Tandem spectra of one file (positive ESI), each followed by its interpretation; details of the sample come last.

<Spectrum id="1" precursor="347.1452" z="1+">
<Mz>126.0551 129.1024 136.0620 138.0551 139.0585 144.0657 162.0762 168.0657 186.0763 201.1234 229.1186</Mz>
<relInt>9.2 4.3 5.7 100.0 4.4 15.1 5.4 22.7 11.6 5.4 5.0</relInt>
<ion>"C6H8NO2+" "" "" "C7H8NO2+" "" "C6H10NO3+" "C6H12NO4+" "C8H10NO3+" "C8H12NO4+" "C9H17N2O3+" "C10H17N2O4+"</ion>
</Spectrum>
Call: Likely (NAM)-A, CC(=O)NC1C(O)OC(CO)C(O)C1OC(C)C(=O)NC(C)C(=O)O or a close isomer (C14H24N2O9, [M+H-H2O]+). Observed at 71 s.
Ranked candidates for C14H24N2O9 [M+H-H2O]+: (NAM)-A, CC(=O)NC1C(O)OC(CO)C(O)C1OC(C)C(=O)NC(C)C(=O)O: 49% | none of these: 51%

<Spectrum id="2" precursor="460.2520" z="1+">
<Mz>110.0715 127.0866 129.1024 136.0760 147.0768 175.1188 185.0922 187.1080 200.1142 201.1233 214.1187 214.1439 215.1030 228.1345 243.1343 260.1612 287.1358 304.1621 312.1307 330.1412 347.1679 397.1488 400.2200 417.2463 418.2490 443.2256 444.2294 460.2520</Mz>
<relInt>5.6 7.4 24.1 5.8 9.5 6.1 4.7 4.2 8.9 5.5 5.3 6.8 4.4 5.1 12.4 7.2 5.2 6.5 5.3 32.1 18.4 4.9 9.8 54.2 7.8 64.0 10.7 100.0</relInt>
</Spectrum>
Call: Neutral losses: NH3 to 443.2256, HNCO to 417.2463. Low-mass fragments fit 147.0768 C5H11N2O3+, 136.0760 C8H10NO+, 127.0866 C6H11N2O+, 110.0715 C5H8N3+. Tentative formulas, best first: C18H34N7O7+ (92% of fragment height). Observed at 81 s.

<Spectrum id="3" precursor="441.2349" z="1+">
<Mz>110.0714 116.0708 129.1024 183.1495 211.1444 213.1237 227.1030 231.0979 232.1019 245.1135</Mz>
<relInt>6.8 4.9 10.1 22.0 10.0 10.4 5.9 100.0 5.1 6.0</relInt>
<ion>"C5H8N3+" "C5H10NO2+" "" "C10H19N2O+" "C11H19N2O2+" "C10H17N2O3+" "C10H15N2O4+" "C9H15N2O5+" "" "C10H17N2O5+"</ion>
</Spectrum>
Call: Best ion formula, uncertain: C20H33N4O7+. This spectrum alone may not be enough to confirm it. Observed at 87 s.

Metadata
Species: Paraburkholderia sp. GV052
Mass spectrometer: Q Exactive
Material: culture supernatant
Method: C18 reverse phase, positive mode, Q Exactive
Medium: R2A
Extract: methanol-water (1:1)
Strain: Paraburkholderia sp. GV052
Study: Populus trees 153 microbial isolates
